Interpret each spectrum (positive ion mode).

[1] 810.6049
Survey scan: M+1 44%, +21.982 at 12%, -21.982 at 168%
msms = [(86.097, 9, "C5H12N+"), (91.951, 21), (146.983, 10), (184.074, 100, "C5H15NO4P+"), (208.254, 5), (355.392, 6), (600.951, 5), (737.266, 5)]
Likely formula C46H84NO8P ([M+H]+, ion C46H85NO8P+). Class: Glycerophospholipids. This scan alone may not settle the call. Estimated probability 0.90. Retention time: 15.8 min. Energy setting: 27.5.

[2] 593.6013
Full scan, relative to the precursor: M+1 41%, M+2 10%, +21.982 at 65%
msms = [(91.016, 4), (91.953, 9), (225.109, 4), (309.328, 29, "C20H41N2+"), (310.311, 100, "C20H40NO+"), (327.339, 32, "C20H43N2O+"), (452.240, 4), (499.923, 3)]
[M+H]+ of C38H76N2O2; probably CCCCCCCCCCCCCCCCCC(=O)NCCNC(=O)CCCCCCCCCCCCCCCCC or a near isomer. Class: Fatty Acyls. Estimated probability 0.74. Retention time: 15.9 min. Energy setting: 27.5.
Ranked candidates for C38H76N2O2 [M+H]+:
- CCCCCCCCCCCCCCCCCC(=O)NCCNC(=O)CCCCCCCCCCCCCCCCC: 0.74
- none of these: 0.26

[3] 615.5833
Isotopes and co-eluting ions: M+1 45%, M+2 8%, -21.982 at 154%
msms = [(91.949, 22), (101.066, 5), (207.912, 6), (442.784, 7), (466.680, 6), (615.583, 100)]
Composition C38H76N2NaO2+; not identified further. Another ion of the same compound would help confirm this. Retention time: 15.9 min. Energy setting: 27.5.

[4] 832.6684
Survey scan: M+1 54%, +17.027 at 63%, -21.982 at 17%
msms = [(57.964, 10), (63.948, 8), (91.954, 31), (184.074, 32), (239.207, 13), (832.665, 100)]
Ion formula probably C47H93NO8P+. What was isolated is the M+2 isotope of that ion. Retention time: 15.9 min. Energy setting: 27.5.

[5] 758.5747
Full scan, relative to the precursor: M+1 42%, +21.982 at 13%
msms = [(67.975, 3), (91.952, 14), (184.074, 100, "C5H15NO4P+"), (758.585, 3)]
Likely the lipid PC 34:2 (C42H80NO8P, [M+H]+). This scan alone may not settle the call. Estimated probability 0.88. Retention time: 15.9 min. Energy setting: 27.5.

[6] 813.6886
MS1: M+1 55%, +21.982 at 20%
msms = [(86.097, 4), (91.952, 3), (184.074, 100, "C5H15NO4P+")]
Likely formula C47H93N2O6P ([M+H]+, ion C47H94N2O6P+). Class: Sphingolipids. Estimated probability 0.88. Retention time: 16.0 min. Energy setting: 27.5.

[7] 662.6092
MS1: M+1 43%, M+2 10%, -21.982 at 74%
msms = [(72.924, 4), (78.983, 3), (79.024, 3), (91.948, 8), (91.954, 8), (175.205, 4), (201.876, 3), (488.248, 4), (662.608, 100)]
Composition C40H81NNaO4+; not identified further. Another ion of the same compound would help confirm this. Retention time: 16.0 min. Energy setting: 27.5.

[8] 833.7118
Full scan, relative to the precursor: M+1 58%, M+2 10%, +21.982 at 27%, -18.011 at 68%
msms = [(91.951, 15), (103.008, 4), (184.074, 100, "C5H15NO4P+"), (248.170, 3), (265.072, 4), (290.824, 4), (308.005, 3)]
Likely formula C47H94NO7P ([M+NH4]+, ion C47H98N2O7P+). Estimated probability 0.72. Retention time: 16.1 min. Energy setting: 27.5.

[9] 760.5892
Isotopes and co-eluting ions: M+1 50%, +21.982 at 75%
msms = [(91.950, 12), (184.074, 100, "C5H15NO4P+"), (185.077, 5), (217.228, 4), (306.029, 4), (308.196, 4), (312.845, 4), (314.372, 4), (588.568, 4), (716.777, 4)]
Likely formula C42H82NO8P ([M+H]+, ion C42H83NO8P+). Class: Glycerophospholipids. This scan alone may not settle the call. Estimated probability 0.84. Retention time: 16.1 min. Energy setting: 27.5.

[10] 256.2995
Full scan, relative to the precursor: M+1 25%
msms = [(60.081, 1, "C3H10N+"), (72.969, 1), (256.301, 100, "precursor")]
Ion formula probably C17H38N+. This scan alone may not settle the call. Estimated probability 0.75. Retention time: 16.1 min. Energy setting: 27.5.

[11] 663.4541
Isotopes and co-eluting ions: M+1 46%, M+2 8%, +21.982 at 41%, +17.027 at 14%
msms = [(55.011, 6), (55.029, 7), (91.949, 23), (439.204, 16, "C26H32O4P+"), (495.266, 100, "C30H40O4P+"), (551.331, 48, "C34H48O4P+"), (607.394, 11, "C38H56O4P+ loss of C4H8")]
[M+H]+ of C42H63O4P; probably Tris(2,4-di-tert-butylphenyl)phosphate, CC(C)(C)c1ccc(OP(=O)(Oc2ccc(C(C)(C)C)cc2C(C)(C)C)Oc2ccc(C(C)(C)C)cc2C(C)(C)C)c(C(C)(C)C)c1 or a near isomer. Class: Organic phosphoric acids and derivatives. Estimated probability 0.74. Retention time: 16.2 min. Energy setting: 27.5.
Ranked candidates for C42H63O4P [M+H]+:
- Tris(2,4-di-tert-butylphenyl)phosphate, CC(C)(C)c1ccc(OP(=O)(Oc2ccc(C(C)(C)C)cc2C(C)(C)C)Oc2ccc(C(C)(C)C)cc2C(C)(C)C)c(C(C)(C)C)c1: 0.48
- tris(3,5-ditert-butylphenyl) phosphate, CC(C)(C)c1cc(OP(=O)(Oc2cc(C(C)(C)C)cc(C(C)(C)C)c2)Oc2cc(C(C)(C)C)cc(C(C)(C)C)c2)cc(C(C)(C)C)c1: 0.04
- none of these: 0.48

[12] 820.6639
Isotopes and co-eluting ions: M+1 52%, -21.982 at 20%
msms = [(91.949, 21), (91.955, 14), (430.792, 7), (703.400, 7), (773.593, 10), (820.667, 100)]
Composition C47H91NNaO8+; not identified further. Another ion of the same compound would help confirm this. Retention time: 16.2 min. Energy setting: 27.5.

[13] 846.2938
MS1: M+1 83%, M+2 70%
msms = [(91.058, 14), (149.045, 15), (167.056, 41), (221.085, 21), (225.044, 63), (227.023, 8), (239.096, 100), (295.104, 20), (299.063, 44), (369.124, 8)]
Reads as siloxane background ion. Estimated probability 0.95. Retention time: 16.2 min. Energy setting: 27.5.

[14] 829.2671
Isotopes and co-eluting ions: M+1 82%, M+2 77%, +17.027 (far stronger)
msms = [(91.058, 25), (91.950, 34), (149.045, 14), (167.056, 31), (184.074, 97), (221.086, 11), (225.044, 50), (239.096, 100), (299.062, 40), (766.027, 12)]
Reads as siloxane background ion. Estimated probability 0.95. Retention time: 16.2 min. Energy setting: 27.5.

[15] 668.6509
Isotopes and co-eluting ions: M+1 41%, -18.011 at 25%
msms = [(60.045, 91, "C2H6NO+"), (91.953, 100), (101.881, 28), (124.968, 26), (282.282, 50, "C18H36NO+"), (300.291, 88, "C18H38NO2+"), (341.893, 35), (357.702, 31), (391.689, 29), (650.643, 50, "C42H84NO3+ loss of H2O")]
Ion formula probably C42H86NO4+. Estimated probability 0.72. Retention time: 16.4 min. Energy setting: 27.5.

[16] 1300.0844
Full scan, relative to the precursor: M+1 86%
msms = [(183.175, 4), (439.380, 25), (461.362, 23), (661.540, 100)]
Ion formula probably C78H148NaO12+. Some main peaks are unassigned, so the spectrum may be mixed. Retention time: 16.4 min. Energy setting: 27.5.

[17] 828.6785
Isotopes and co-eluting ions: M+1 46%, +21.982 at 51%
msms = [(86.097, 4), (91.953, 7), (184.074, 100, "C5H15NO4P+"), (337.028, 3), (741.720, 3)]
Likely formula C48H94NO7P ([M+H]+, ion C48H95NO7P+). Estimated probability 0.83. Retention time: 16.4 min. Energy setting: 27.5.

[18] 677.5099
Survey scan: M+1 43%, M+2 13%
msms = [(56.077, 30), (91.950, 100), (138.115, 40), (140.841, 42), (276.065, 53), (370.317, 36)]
Composition C39H74KO6+; not identified further. Another ion of the same compound would help confirm this. Some main peaks are unassigned, so the spectrum may be mixed. Retention time: 16.4 min. Energy setting: 27.5.

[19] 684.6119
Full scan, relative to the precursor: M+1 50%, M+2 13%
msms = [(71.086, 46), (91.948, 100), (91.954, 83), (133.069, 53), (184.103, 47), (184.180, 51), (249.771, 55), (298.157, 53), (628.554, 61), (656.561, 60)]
Ion formula probably C41H82NO6+. This scan alone may not settle the call. Some main peaks are unassigned, so the spectrum may be mixed. Retention time: 16.5 min. Energy setting: 27.5.

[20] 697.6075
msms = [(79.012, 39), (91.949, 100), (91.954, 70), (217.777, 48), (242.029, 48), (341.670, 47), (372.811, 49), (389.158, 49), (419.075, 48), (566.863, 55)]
Composition C41H81N2O6+; not identified further. Another ion of the same compound would help confirm this. Some main peaks are unassigned, so the spectrum may be mixed. Retention time: 16.5 min. Energy setting: 27.5.

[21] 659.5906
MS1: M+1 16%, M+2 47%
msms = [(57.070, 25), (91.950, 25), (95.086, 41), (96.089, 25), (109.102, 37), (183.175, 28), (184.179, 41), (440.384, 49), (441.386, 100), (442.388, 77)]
Ion formula probably C41H80NaO4+. Another ion of the same compound would help confirm this. Some main peaks are unassigned, so the spectrum may be mixed. Retention time: 16.5 min. Energy setting: 27.5.

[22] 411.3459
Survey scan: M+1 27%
msms = [(57.070, 77, "C4H9+"), (71.086, 99, "C5H11+"), (81.070, 61, "C6H9+"), (83.086, 17, "C6H11+"), (85.102, 67, "C6H13+"), (95.086, 100, "C7H11+"), (109.102, 41, "C8H13+"), (155.144, 76, "C10H19O+"), (183.175, 36, "C12H23O+"), (411.349, 60, "precursor")]
Ion formula probably C25H47O4+. Retention time: 16.5 min. Energy setting: 27.5.

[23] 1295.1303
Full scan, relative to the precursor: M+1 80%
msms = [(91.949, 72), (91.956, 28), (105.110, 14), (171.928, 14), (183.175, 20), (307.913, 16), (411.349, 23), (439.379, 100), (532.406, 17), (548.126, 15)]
Composition C78H152NO12+; not identified further. Another ion of the same compound would help confirm this. Some main peaks are unassigned, so the spectrum may be mixed. Retention time: 16.5 min. Energy setting: 27.5.

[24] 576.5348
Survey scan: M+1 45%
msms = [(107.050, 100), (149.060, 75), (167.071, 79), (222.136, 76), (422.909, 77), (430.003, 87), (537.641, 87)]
Ion formula probably C37H70NO3+. Some main peaks are unassigned, so the spectrum may be mixed. Retention time: 16.5 min. Energy setting: 27.5.

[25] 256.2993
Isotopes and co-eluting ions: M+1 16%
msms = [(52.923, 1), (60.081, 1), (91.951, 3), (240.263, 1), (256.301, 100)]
Ion formula probably C17H38N+. Retention time: 16.5 min. Energy setting: 27.5.

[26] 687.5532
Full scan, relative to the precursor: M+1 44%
msms = [(91.953, 11), (95.086, 8, "C7H11+"), (183.175, 11, "C12H23O+"), (411.348, 8), (439.379, 10), (461.362, 12), (465.396, 36), (487.379, 29, "C29H52NaO4+"), (493.426, 13), (687.556, 100, "precursor")]
Likely formula C41H76O6 ([M+Na]+, ion C41H76NaO6+). Class: Glycerolipids. Estimated probability 0.93. Retention time: 16.5 min. Energy setting: 27.5.

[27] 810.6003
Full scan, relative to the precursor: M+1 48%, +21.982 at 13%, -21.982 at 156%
msms = [(91.951, 27), (146.983, 7), (184.074, 100, "C5H15NO4P+"), (337.272, 8), (410.827, 7), (426.808, 8), (793.498, 8)]
Likely formula C46H84NO8P ([M+H]+, ion C46H85NO8P+). Class: Glycerophospholipids. Estimated probability 0.86. Retention time: 16.6 min. Energy setting: 27.5.

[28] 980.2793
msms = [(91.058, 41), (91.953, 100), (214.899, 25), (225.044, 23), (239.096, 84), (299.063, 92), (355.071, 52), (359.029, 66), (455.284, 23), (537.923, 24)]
Reads as siloxane background ion. Estimated probability 0.95. Retention time: 16.6 min. Energy setting: 27.5.

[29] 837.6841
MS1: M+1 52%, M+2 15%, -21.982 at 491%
msms = [(86.097, 20, "C5H12N+"), (91.949, 41), (91.955, 23), (146.982, 14, "C2H5NaO4P+"), (360.934, 12), (478.007, 16), (654.620, 100), (698.298, 12), (778.606, 16, "C44H86NNaO6P+ loss of C3H9N"), (790.430, 13)]
Tentatively the lipid SM 42:1;O2 (C47H95N2O6P, [M+Na]+). Another ion of the same compound would help confirm this. Estimated probability 0.70. Retention time: 16.6 min. Energy setting: 27.5.

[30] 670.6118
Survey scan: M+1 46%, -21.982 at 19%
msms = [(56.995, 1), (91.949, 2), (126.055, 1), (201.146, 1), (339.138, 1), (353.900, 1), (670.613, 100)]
Ion formula probably C42H81NNaO3+. Another ion of the same compound would help confirm this. Retention time: 16.7 min. Energy setting: 27.5.

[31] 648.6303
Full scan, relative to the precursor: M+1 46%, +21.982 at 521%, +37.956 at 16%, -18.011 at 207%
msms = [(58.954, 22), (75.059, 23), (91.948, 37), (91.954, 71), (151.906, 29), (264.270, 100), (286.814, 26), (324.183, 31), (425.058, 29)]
Likely the lipid Cer 42:1;O3 (C42H83NO4, [M+H-H2O]+). Some main peaks are unassigned, so the spectrum may be mixed. Retention time: 16.7 min. Energy setting: 27.5.

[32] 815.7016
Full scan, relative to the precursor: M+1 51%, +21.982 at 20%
msms = [(184.074, 100, "C5H15NO4P+")]
Likely formula C47H95N2O6P ([M+H]+, ion C47H96N2O6P+). Estimated probability 0.88. Retention time: 16.7 min. Energy setting: 27.5.

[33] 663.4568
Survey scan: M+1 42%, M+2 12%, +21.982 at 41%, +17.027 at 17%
msms = [(55.976, 8), (59.060, 9), (66.079, 9), (91.952, 36), (138.148, 10), (227.826, 11), (439.204, 22, "C26H32O4P+"), (495.268, 100, "C30H40O4P+"), (551.328, 45, "C34H48O4P+"), (628.321, 12)]
[M+H]+ of C42H63O4P; best candidate, uncertain: Tris(2,4-di-tert-butylphenyl)phosphate, CC(C)(C)c1ccc(OP(=O)(Oc2ccc(C(C)(C)C)cc2C(C)(C)C)Oc2ccc(C(C)(C)C)cc2C(C)(C)C)c(C(C)(C)C)c1. This scan alone may not settle the call. Estimated probability 0.64. Retention time: 16.7 min. Energy setting: 27.5.
Ranked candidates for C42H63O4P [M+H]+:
- Tris(2,4-di-tert-butylphenyl)phosphate, CC(C)(C)c1ccc(OP(=O)(Oc2ccc(C(C)(C)C)cc2C(C)(C)C)Oc2ccc(C(C)(C)C)cc2C(C)(C)C)c(C(C)(C)C)c1: 0.64
- tris(3,5-ditert-butylphenyl) phosphate, CC(C)(C)c1cc(OP(=O)(Oc2cc(C(C)(C)C)cc(C(C)(C)C)c2)Oc2cc(C(C)(C)C)cc(C(C)(C)C)c2)cc(C(C)(C)C)c1: 0.06
- none of these: 0.30

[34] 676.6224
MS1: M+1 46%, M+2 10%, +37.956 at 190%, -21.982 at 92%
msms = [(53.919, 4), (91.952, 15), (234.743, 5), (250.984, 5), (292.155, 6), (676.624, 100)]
Composition C41H83NNaO4+; not identified further. Another ion of the same compound would help confirm this. Retention time: 16.7 min. Energy setting: 27.5.

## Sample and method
Instrument: Thermo Q Exactive Orbitrap
Run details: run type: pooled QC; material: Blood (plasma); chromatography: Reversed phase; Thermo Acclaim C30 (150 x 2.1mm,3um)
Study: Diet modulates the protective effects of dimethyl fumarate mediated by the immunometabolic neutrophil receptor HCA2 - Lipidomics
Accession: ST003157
